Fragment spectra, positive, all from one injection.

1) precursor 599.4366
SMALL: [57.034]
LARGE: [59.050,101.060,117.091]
[M+H]+ of C30H62O11; a weak lead is CC(O)COC(C)COC(C)COC(C)COC(C)COCC(C)OCC(C)OCC(C)OCC(C)OCC(C)O or something close to it. Class: Organooxygen compounds. Observed at 12.7 min.
Structure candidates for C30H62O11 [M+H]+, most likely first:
  0.30 PPG (10), CC(O)COC(C)COC(C)COC(C)COC(C)COC(C)COC(C)COC(C)COC(C)COC(C)CO
  0.13 CC(O)COC(C)COC(C)COC(C)COC(C)COCC(C)OCC(C)OCC(C)OCC(C)OCC(C)O
  0.57 not listed
Annotated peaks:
  59.050 C3H7O+
  101.060 C5H9O2+
  117.091 C6H13O2+

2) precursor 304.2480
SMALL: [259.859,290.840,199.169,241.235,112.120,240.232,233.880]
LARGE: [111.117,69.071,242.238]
[M+NH4]+ of C16H30O4; best candidate, uncertain: 2,2,4-Trimethyl-1,3-pentadienol diisobutyrate, CC(C)C(=O)OCC(C)(C)C(OC(=O)C(C)C)C(C)C. Observed at 13.0 min.
Structure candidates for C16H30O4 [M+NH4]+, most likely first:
  0.69 2,2,4-Trimethyl-1,3-pentadienol diisobutyrate, CC(C)C(=O)OCC(C)(C)C(OC(=O)C(C)C)C(C)C
  0.05 (3-butanoyloxy-2,2,4-trimethylpentyl) butanoate, CCCC(=O)OCC(C)(C)C(OC(=O)CCC)C(C)C
  0.26 not listed
Annotated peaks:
  69.071 C5H9+
  111.117 C8H15+
  199.169 C12H23O2+

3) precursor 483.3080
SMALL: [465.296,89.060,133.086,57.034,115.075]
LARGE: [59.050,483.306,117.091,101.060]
Tentative formulas, best first: C23H48O8P+ 0.70; C28H44NaO5+ 0.19; C25H43N2O7+ 0.11. The first would be C23H47O8P as [M+H]+. Assuming C23H48O8P+: fragments: 133.086 C6H13O3+, 117.091 C6H13O2+, 115.075 C6H11O2+, 101.060 C5H9O2+, 89.060 C4H9O2+, 59.050 C3H7O+, 57.034 C3H5O+. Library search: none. Observed at 13.0 min.

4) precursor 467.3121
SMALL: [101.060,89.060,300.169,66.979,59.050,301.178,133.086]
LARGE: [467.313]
Fragments with one fitting formula: 101.060 C5H9O2+, 89.060 C4H9O2+, 59.050 C3H7O+. Commonly read as 89.060 (polyethylene glycol unit), though other structures fit. Formula: undetermined. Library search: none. Observed at 13.0 min.

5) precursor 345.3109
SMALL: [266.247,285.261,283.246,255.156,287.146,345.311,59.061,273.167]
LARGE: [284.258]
Tentative formulas, best first: C19H41N2O3+ 0.27. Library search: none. Observed at 13.0 min.

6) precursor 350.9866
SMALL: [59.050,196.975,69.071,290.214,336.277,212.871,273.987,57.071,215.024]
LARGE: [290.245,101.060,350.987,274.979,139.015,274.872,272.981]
Fragments with one fitting formula: 101.060 C5H9O2+, 69.071 C5H9+, 59.050 C3H7O+. Formula: undetermined. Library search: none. Observed at 13.1 min.

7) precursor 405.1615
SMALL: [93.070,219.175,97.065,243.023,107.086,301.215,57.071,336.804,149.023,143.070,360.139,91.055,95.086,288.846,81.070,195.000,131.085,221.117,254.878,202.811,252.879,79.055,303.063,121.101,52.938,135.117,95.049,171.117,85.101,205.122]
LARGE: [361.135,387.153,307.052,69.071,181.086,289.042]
Neutral losses: H2O to 387.153. Tentative formulas, best first: C15H25N4O9+ 0.68. The first would be C15H24N4O9 as [M+H]+. Assuming C15H25N4O9+: fragment formulas: 387.153 C15H23N4O8+, 361.135 C13H21N4O8+, 307.052 C8H11N4O9+, 289.042 C8H9N4O8+, 205.122 C13H17O2+, 181.086 C10H13O3+, 171.117 C13H15+, 149.023 C8H5O3+, 143.070 C7H11O3+, 135.117 C10H15+, 131.085 C10H11+, 121.101 C9H13+, 107.086 C8H11+, 97.065 C6H9O+, 95.086 C7H11+, 95.049 C6H7O+, 93.070 C7H9+, 91.055 C7H7+, 85.101 C6H13+, 81.070 C6H9+, 79.055 C6H7+, 69.071 C5H9+, 57.071 C4H9+. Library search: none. Observed at 13.2 min.

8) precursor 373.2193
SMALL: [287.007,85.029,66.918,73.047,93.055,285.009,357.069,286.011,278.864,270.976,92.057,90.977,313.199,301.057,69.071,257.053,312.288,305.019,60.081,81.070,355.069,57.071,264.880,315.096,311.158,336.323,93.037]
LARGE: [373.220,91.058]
Fragments with one fitting formula: 93.055 C3H9O3+, 85.029 C4H5O2+, 69.071 C5H9+. Commonly read as 85.029 (the acylcarnitine marker), though other structures fit. Formula: undetermined. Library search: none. Observed at 13.2 min.

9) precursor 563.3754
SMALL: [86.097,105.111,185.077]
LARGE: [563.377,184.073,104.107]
Fragments with one fitting formula: 104.107 C5H14NO+, 86.097 C5H12N+. Commonly read as 104.107 (choline), though other structures fit. Formula: undetermined. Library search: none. Observed at 13.2 min.

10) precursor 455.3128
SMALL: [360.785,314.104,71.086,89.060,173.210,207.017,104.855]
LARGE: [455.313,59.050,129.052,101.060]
Fragments with one fitting formula: 101.060 C5H9O2+, 89.060 C4H9O2+, 71.086 C5H11+, 59.050 C3H7O+. Tentative formulas, best first: C27H44NaO4+ 0.16. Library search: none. Observed at 13.3 min.

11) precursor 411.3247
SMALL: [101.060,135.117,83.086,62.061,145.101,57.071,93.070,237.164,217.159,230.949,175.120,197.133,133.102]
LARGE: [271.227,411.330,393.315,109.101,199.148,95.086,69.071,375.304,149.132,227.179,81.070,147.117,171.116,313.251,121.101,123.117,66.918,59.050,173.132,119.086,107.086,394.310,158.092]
Neutral losses: H2O to 393.315, 2 H2O to 375.304. Fragments with one fitting formula: 158.092 C6H12N3O2+, 149.132 C11H17+, 147.117 C11H15+, 145.101 C11H13+, 135.117 C10H15+, 133.102 C10H13+, 123.117 C9H15+, 121.101 C9H13+, 119.086 C9H11+, 109.101 C8H13+, 107.086 C8H11+, 101.060 C5H9O2+, 95.086 C7H11+, 93.070 C7H9+, 83.086 C6H11+, 81.070 C6H9+, 69.071 C5H9+, 62.061 C2H8NO+, 59.050 C3H7O+, 57.071 C4H9+. Formula: undetermined. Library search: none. Observed at 13.3 min.

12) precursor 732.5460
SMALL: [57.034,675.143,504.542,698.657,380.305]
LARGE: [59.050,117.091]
[M+NH4]+ of C36H74O13; a weak lead is PPG (12), CC(O)COC(C)COC(C)COC(C)COC(C)COC(C)COC(C)COC(C)COC(C)COC(C)COC(C)COC(C)CO or something close to it. This ion alone may not settle the call. Observed at 13.3 min.
Annotated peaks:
  57.034 C3H5O+
  59.050 C3H7O+
  117.091 C6H13O2+

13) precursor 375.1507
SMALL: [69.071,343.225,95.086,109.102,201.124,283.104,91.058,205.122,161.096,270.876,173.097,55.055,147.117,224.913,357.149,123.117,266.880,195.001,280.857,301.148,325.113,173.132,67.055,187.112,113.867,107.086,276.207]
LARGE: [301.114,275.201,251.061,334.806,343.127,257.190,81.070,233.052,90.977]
Fragments with one fitting formula: 173.132 C13H17+, 147.117 C11H15+, 123.117 C9H15+, 109.102 C8H13+, 107.086 C8H11+, 95.086 C7H11+, 81.070 C6H9+, 69.071 C5H9+, 67.055 C5H7+, 55.055 C4H7+. Formula: undetermined. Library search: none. Observed at 13.4 min.

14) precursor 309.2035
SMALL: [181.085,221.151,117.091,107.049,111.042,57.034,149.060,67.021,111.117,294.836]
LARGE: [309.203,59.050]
[M+Na]+ of C16H30O4; best candidate, uncertain: 2,2,4-Trimethyl-1,3-pentadienol diisobutyrate, CC(C)C(=O)OCC(C)(C)C(OC(=O)C(C)C)C(C)C. Observed at 13.5 min.
Structure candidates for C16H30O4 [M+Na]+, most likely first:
  0.51 2,2,4-Trimethyl-1,3-pentadienol diisobutyrate, CC(C)C(=O)OCC(C)(C)C(OC(=O)C(C)C)C(C)C
  0.49 not listed
Annotated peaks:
  57.034 C3H5O+
  59.050 C3H7O+
  107.049 C7H7O+
  111.042 C4H8NaO2+
  111.117 C8H15+
  117.091 C6H13O2+
  221.151 C12H22NaO2+ (loss of C4H8O2)
  309.203 C16H30NaO4+ (precursor)

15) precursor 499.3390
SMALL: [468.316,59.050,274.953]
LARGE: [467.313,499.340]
Ion C29H48NaO5+, likely [M+Na]+ of C29H48O5; structure open. Observed at 13.5 min.
Annotated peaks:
  59.050 C3H7O+
  467.313 C28H44NaO4+ (loss of CH4O)
  499.340 C29H48NaO5+ (precursor)

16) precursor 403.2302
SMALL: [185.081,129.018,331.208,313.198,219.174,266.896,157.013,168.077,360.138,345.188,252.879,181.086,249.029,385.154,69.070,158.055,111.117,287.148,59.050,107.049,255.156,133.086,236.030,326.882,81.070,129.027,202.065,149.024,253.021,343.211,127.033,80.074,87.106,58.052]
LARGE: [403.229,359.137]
Ion formula probably C18H36NaO8+. Observed at 13.5 min.

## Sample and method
Organism or sample type: Bathymodiolus azoricus
Instrument: Q Exactive
Preparation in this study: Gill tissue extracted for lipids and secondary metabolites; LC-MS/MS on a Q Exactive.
Material: gill tissue
Dataset: Bathymodiolus comp
